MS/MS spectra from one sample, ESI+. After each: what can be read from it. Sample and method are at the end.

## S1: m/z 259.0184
59.0613 : 64.5 <C2H7N2+> / 84.0063 : 10.7 <CH3NNaO2+> / 85.0113 : 41.9 <C4H5S+> / 92.0172 : 15.7 <C2H6NOS+> / 98.0971 : 10.8 <C6H12N+> / 111.9833 : 17.1 <C2H3NNaOS+> / 112.9914 : 13.0 / 154.9692 : 7.3 / 156.1385 : 20.6 / 164.9307 : 7.4 / 198.0022 : 51.4 <C6H9NNaOS2+> / 198.1862 : 8.8 / 215.0284 : 35.5 / 259.0187 : 100.0 <precursor>
Result: Likely formula C7H12N2O3S2 ([M+Na]+, ion C7H12N2NaO3S2+). Retention time: 0.8 min.
Structure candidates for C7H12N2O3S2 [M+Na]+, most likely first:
- 12% NC(=O)CSSCC=CCOC(N)=O (in silico)
- 88% something else

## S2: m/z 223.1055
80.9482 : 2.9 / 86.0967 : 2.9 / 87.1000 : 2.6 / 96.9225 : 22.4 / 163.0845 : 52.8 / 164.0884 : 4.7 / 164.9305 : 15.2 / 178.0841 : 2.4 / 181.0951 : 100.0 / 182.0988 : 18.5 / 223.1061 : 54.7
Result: Neutral losses: C2H2O to 181.0951, C2H4O2 to 163.0845. Retention time: 0.8 min.

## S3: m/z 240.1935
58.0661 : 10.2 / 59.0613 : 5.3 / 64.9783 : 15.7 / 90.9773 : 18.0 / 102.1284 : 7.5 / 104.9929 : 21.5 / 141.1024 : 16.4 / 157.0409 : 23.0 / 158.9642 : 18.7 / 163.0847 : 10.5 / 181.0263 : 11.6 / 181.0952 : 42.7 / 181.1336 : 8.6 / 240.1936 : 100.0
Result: Composition C12H27NNaO2+; not identified further. This ion alone may not settle the call. Some main peaks are unassigned, so the spectrum may be mixed. Retention time: 0.8 min.

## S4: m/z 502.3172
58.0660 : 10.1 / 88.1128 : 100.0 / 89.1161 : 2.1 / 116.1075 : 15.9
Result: Tentative composition C29H44NO6+. This scan alone may not settle the call. Retention time: 0.9 min.

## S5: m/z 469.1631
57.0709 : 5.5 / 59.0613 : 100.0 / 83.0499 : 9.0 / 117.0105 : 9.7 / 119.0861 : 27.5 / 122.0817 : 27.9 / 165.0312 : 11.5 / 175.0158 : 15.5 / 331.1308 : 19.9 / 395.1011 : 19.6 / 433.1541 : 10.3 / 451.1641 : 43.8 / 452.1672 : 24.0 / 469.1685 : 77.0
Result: Low-mass fragments fit 122.0817 C4H12NO3+, 119.0861 C9H11+, 83.0499 C5H7O+, 59.0613 C2H7N2+, 57.0709 C4H9+. Retention time: 0.9 min.

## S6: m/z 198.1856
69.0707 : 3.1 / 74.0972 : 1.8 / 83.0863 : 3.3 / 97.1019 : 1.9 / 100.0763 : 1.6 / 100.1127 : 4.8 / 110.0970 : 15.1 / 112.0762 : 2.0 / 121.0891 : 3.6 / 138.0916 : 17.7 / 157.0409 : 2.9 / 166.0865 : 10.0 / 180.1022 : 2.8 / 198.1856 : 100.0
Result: Tentative composition C12H24NO+. Retention time: 0.8 min.

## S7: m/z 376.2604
57.0708 : 14.6 <C4H9+ (piece *C(C)(C)C)> / 59.0613 : 5.1 <C2H7N2+> / 74.0970 : 1.1 <C4H12N+> / 88.1127 : 1.9 <C5H14N+> / 126.0553 : 2.2 <C6H8NO2+> / 135.8256 : 1.1 / 209.1290 : 6.6 <C11H17N2O2+> / 218.1284 : 2.1 / 275.1756 : 2.3 / 292.2031 : 5.4 <C16H26N3O2+ (piece *Nc1cc(NC(=O)C(C)(C)C)cc(NC(=O)C(C)(C)C)c1)> / 293.1862 : 5.7 / 302.1870 : 13.4 <C17H24N3O2+> / 317.0592 : 1.4 / 376.2603 : 100.0 <precursor>
Result: Likely CC(C)(C)C(=O)Nc1cc(NC(=O)C(C)(C)C)cc(NC(=O)C(C)(C)C)c1 (C21H33N3O3, [M+H]+). Likely class: Benzene and substituted derivatives. Retention time: 0.9 min.
Structure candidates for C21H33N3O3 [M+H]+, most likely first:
- 73% CC(C)(C)C(=O)Nc1cc(NC(=O)C(C)(C)C)cc(NC(=O)C(C)(C)C)c1
- 27% something else

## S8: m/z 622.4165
71.0864 : 37.1 <C5H11+> / 87.0448 : 21.0 <C4H7O2+> / 89.0605 : 100.0 <C4H9O2+> / 121.0654 : 32.0 <C8H9O+> / 131.0703 : 8.6 <C6H11O3+> / 133.0864 : 58.4 <C6H13O3+> / 147.0808 : 16.0 <C10H11O+> / 165.0914 : 10.2 <C10H13O2+> / 177.1127 : 17.3 <C8H17O4+> / 191.1434 : 27.5 <C13H19O+> / 235.1696 : 33.2 / 279.1966 : 8.1 <C17H27O3+> / 605.3913 : 30.7 <C31H57O11+> / 622.4183 : 33.5 <precursor>
Result: Likely formula C31H56O11 ([M+NH4]+, ion C31H60NO11+). Retention time: 1.0 min.
Structure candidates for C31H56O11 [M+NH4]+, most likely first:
- 15% CCC(C)(C)c1ccc(OCCOCCOCCOCCOCCOCCOCCOCCOCCOCCO)cc1 (in silico)
- 85% something else

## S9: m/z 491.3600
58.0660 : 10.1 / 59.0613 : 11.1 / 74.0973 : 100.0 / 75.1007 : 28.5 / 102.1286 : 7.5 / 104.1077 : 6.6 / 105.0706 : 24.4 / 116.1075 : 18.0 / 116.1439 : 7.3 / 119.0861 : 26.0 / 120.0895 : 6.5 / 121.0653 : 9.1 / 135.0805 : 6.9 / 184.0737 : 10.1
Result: Low-mass fragments fit 121.0653 C8H9O+, 119.0861 C9H11+, 116.1439 C7H18N+, 116.1075 C6H14NO+, 105.0706 C8H9+, 104.1077 C5H14NO+, 102.1286 C6H16N+, 74.0973 C4H12N+, 59.0613 C2H7N2+, 58.0660 C3H8N+. Ranked ion formulas (unconfirmed): C27H47N4O4+ 0.12. Retention time: 0.9 min.

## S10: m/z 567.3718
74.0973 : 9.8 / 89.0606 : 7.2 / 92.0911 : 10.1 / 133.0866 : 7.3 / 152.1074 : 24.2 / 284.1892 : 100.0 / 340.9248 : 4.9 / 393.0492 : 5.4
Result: Possibly a dimer of the ion at 284.1892. Low-mass fragments fit 133.0866 C6H13O3+, 89.0606 C4H9O2+, 74.0973 C4H12N+. Retention time: 1.0 min.

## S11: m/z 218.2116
58.0660 : 62.1 <C3H8N+> / 59.0613 : 5.6 / 70.0660 : 7.9 <C4H8N+> / 71.0864 : 3.1 <C5H11+> / 82.9457 : 3.3 / 88.0764 : 13.3 <C4H10NO+> / 102.0920 : 4.3 <C5H12NO+> / 106.0869 : 8.8 <C4H12NO2+> / 145.0652 : 8.1 / 148.0761 : 4.3 / 176.1073 : 4.0 / 190.1231 : 4.8 / 200.2014 : 8.3 <C12H26NO+> / 218.2118 : 100.0 <precursor>
Result: Likely formula C12H27NO2 ([M+H]+, ion C12H28NO2+). Retention time: 0.8 min.
Structure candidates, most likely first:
- 10% Dodecanoic acid, CCCCCCCCCCCC(=O)O as [M+NH4]+
- 4% 1-amino-2-methyl-3-octoxypropan-2-ol, CCCCCCCCOCC(C)(O)CN as [M+H]+
- 86% something else

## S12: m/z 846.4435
69.0343 : 6.3 <C4H5O+> / 107.0861 : 11.0 <C8H11+> / 111.0446 : 2.5 / 119.0860 : 100.0 <C9H11+> / 120.0893 : 4.0 / 129.0551 : 3.5 / 133.0651 : 2.0 / 135.0808 : 31.5 <C9H11O+> / 147.0657 : 2.0 / 281.1388 : 3.6 / 415.2122 : 29.5 <C24H31O6+> / 416.2162 : 2.5
Result: Tentative composition C48H64NO12+. This ion alone may not settle the call. Retention time: 1.0 min.

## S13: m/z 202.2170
57.0708 : 6.6 <C4H9+> / 58.0660 : 2.3 <C3H8N+> / 62.0609 : 17.4 <C2H8NO+> / 71.0863 : 4.3 <C5H11+> / 74.0608 : 2.0 <C3H8NO+> / 85.0654 : 1.7 <C5H9O+> / 85.1020 : 4.1 <C6H13+> / 98.0974 : 1.5 <C6H12N+> / 102.0920 : 21.9 <C5H12NO+> / 141.1027 : 2.0 / 174.0917 : 33.6 / 175.0949 : 2.4 / 184.2065 : 9.1 <C12H26N+> / 202.2170 : 100.0 <precursor>
Result: Tentative composition C12H28NO+. Retention time: 0.9 min.
Structure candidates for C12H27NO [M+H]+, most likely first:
- 18% 2-(decan-2-ylamino)ethanol, CCCCCCCCC(C)NCCO
- 82% something else

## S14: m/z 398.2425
59.0613 : 3.1 / 69.0343 : 2.9 / 88.1127 : 3.7 <C5H14N+> / 103.0760 : 3.9 <C5H11O2+> / 119.0860 : 86.2 <C9H11+> / 120.0893 : 14.7 / 133.0651 : 3.0 / 398.2423 : 100.0 <precursor>
Result: Likely formula C21H33N3O3 ([M+Na]+, ion C21H33N3NaO3+). This ion alone may not settle the call. Retention time: 0.9 min.

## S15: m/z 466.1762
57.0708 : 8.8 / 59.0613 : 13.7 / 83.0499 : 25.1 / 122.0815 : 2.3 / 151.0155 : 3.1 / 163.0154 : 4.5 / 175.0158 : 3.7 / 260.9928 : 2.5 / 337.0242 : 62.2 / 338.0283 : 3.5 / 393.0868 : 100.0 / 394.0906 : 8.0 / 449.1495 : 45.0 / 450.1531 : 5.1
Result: Low-mass fragments fit 83.0499 C5H7O+, 59.0613 C2H7N2+, 57.0708 C4H9+. Ranked ion formulas (unconfirmed): C23H25ClN7O2+ 0.13. Retention time: 0.8 min.

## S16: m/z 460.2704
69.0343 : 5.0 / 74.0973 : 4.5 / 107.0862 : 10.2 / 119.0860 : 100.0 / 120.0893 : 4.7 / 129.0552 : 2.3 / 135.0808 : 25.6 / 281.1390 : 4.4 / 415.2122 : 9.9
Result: Ranked ion formulas (unconfirmed): C26H38NO6+ 0.88. Assuming C26H38NO6+: assigned ions: 415.2122 C24H31O6+, 281.1390 C15H21O5+, 135.0808 C9H11O+, 119.0860 C9H11+, 107.0862 C8H11+, 74.0973 C4H12N+, 69.0343 C4H5O+. Retention time: 0.9 min.

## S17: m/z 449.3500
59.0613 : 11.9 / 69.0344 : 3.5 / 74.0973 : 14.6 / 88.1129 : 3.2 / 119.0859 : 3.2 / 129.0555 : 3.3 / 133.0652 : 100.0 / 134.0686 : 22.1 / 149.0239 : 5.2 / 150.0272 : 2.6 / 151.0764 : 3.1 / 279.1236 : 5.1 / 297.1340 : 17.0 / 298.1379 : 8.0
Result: Low-mass fragments fit 74.0973 C4H12N+, 59.0613 C2H7N2+. Ranked ion formulas (unconfirmed): C25H45N4O3+ 0.28. Retention time: 0.9 min.

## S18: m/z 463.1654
69.0344 : 5.6 <C4H5O+> / 83.0499 : 10.4 <C5H7O+> / 88.1127 : 3.9 / 107.0861 : 10.3 <C8H11+> / 108.0895 : 7.2 / 119.0860 : 100.0 <C9H11+> / 120.0893 : 68.5 / 121.0927 : 15.8 / 135.0809 : 23.3 <C9H11O+> / 136.0842 : 15.3 / 137.0870 : 4.1 / 351.0390 : 6.2 / 407.1029 : 12.0 <C16H25O8P2+> / 417.2182 : 14.5
Result: Tentative composition C20H33O8P2+. This scan alone may not settle the call. Retention time: 1.0 min.
Structure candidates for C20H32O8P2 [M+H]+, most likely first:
- 10% COP1(=O)OCC2(CO1)COP(=O)(Oc1ccc(C(C)(C)C)cc1C(C)(C)C)OC2 (in silico)
- 90% something else

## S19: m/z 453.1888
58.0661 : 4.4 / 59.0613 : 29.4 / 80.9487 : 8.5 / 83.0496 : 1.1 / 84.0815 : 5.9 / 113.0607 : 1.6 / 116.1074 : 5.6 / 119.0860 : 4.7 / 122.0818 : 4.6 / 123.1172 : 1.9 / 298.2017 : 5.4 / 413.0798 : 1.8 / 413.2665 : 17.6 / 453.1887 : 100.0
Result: Low-mass fragments fit 123.1172 C9H15+, 122.0818 C4H12NO3+, 119.0860 C9H11+, 116.1074 C6H14NO+, 113.0607 C6H9O2+, 84.0815 C5H10N+, 59.0613 C2H7N2+, 58.0661 C3H8N+. Often a marker: 84.0815 (lysine or pipecolate immonium); isomers are possible. Retention time: 0.8 min.

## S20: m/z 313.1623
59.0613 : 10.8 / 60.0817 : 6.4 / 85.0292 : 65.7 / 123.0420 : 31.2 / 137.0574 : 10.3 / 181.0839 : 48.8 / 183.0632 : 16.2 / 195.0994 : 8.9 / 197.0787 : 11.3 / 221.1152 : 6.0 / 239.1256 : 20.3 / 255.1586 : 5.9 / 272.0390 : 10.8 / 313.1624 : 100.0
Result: Low-mass fragments fit 85.0292 C4H5O2+, 60.0817 C3H10N+, 59.0613 C2H7N2+. Often a marker: 85.0292 (the acylcarnitine marker); isomers are possible. Retention time: 0.8 min.

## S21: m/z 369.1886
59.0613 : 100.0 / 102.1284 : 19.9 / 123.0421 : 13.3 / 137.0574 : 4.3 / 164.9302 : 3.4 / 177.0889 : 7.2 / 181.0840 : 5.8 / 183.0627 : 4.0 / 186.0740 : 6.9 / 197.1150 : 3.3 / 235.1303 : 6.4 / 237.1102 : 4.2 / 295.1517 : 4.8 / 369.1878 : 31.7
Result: Low-mass fragments fit 102.1284 C6H16N+, 59.0613 C2H7N2+. Ranked ion formulas (unconfirmed): C15H25N6O5+ 0.09. Retention time: 0.8 min.

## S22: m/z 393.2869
57.0708 : 5.6 <C4H9+> / 85.0292 : 2.2 / 149.0237 : 2.8 / 209.1290 : 4.3 <C11H17N2O2+> / 275.1762 : 2.2 / 292.2028 : 4.9 <C16H26N3O2+> / 293.1860 : 5.2 / 302.1871 : 10.3 / 376.2603 : 100.0 <C21H34N3O3+> / 377.2637 : 11.8
Result: [M+NH4]+ of C21H33N3O3; best candidate, uncertain: CC(C)(C)C(=O)Nc1cc(NC(=O)C(C)(C)C)cc(NC(=O)C(C)(C)C)c1. Likely class: Benzene and substituted derivatives. Retention time: 0.9 min.
Structure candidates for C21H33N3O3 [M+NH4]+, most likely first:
- 67% CC(C)(C)C(=O)Nc1cc(NC(=O)C(C)(C)C)cc(NC(=O)C(C)(C)C)c1
- 5% N-[3,5-bis(2-methylbutanoylamino)phenyl]-2-methylbutanamide, CCC(C)C(=O)Nc1cc(NC(=O)C(C)CC)cc(NC(=O)C(C)CC)c1
- 28% something else

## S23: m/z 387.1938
57.0708 : 8.2 <C4H9+> / 71.0500 : 12.9 <C4H7O+> / 83.0499 : 25.0 <C5H7O+> / 101.0604 : 8.2 <C5H9O2+> / 105.0705 : 20.3 <C8H9+> / 147.1175 : 2.2 / 175.0158 : 95.1 / 176.0189 : 3.7 / 227.0470 : 5.0 <C12H7N2O3+> / 231.0784 : 8.6 <C12H11N2O3+> / 275.0682 : 14.9 <C13H11N2O5+> / 331.1311 : 100.0 <C17H19N2O5+> / 332.1345 : 9.6 / 387.1937 : 31.0 <precursor>
Result: Tentative composition C21H27N2O5+. Retention time: 1.0 min.

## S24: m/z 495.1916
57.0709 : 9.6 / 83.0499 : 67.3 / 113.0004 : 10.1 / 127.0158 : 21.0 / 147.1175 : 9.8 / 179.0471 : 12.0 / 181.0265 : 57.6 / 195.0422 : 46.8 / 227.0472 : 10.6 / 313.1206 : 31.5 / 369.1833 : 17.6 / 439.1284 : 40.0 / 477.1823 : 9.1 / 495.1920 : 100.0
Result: Neutral losses: H2O to 477.1823. Low-mass fragments fit 147.1175 C11H15+, 83.0499 C5H7O+, 57.0709 C4H9+. Retention time: 1.0 min.

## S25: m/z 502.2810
58.0661 : 43.8 <C3H8N+> / 72.0816 : 3.2 / 88.1128 : 100.0 <C5H14N+> / 89.1160 : 2.0 / 99.0811 : 4.0 <C6H11O+> / 116.1075 : 74.3 <C6H14NO+> / 117.1108 : 2.4
Result: Tentative composition C28H40NO7+. This ion alone may not settle the call. Retention time: 0.9 min.

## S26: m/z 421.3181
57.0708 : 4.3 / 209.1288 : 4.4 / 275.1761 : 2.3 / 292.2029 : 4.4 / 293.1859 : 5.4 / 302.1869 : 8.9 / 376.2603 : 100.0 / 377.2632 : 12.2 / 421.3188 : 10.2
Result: Ranked ion formulas (unconfirmed): C23H41N4O3+ 0.45. Retention time: 0.9 min.

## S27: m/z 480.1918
57.0709 : 8.3 <C4H9+> / 83.0500 : 42.5 <C5H7O+> / 113.0001 : 2.8 / 147.1171 : 3.8 / 165.0314 : 5.6 <C5H10O4P+> / 177.0316 : 5.6 <C6H10O4P+> / 179.0472 : 7.5 <C6H12O4P+> / 239.0475 : 3.6 / 275.0084 : 9.7 / 351.0399 : 40.2 <C12H17O8P2+> / 407.1028 : 100.0 <C16H25O8P2+> / 408.1066 : 10.2 / 463.1655 : 61.4 <C20H33O8P2+> / 464.1700 : 7.1
Result: Tentative composition C20H36NO8P2+. Retention time: 1.0 min.
Structure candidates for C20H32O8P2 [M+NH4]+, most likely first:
- 12% COP1(=O)OCC2(CO1)COP(=O)(Oc1ccc(C(C)(C)C)cc1C(C)(C)C)OC2 (in silico)
- 88% something else

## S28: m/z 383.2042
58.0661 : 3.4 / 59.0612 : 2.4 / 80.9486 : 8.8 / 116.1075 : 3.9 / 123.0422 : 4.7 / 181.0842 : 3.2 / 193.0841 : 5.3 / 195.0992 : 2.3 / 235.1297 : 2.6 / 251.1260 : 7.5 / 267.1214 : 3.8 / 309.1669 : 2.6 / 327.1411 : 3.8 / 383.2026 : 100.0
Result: Low-mass fragments fit 116.1075 C6H14NO+, 59.0612 C2H7N2+, 58.0661 C3H8N+. Retention time: 0.8 min.

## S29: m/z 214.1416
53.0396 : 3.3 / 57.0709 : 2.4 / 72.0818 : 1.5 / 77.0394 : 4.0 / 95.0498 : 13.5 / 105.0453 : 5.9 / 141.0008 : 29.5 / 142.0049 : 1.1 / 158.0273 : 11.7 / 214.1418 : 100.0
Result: Composition C9H21NNaO3+; not identified further. This ion alone may not settle the call. Retention time: 0.8 min.

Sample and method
Sample origin: Homo sapiens
Preparation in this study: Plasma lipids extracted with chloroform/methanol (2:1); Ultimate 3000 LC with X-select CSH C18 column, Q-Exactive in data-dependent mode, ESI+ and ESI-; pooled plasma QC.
Extract: chloroform/methanol (2:1)
Method: positive mode (ESI+)
Material: plasma
Study: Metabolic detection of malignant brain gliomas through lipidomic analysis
Tags: Malignant brain gliomas, Lipidomics
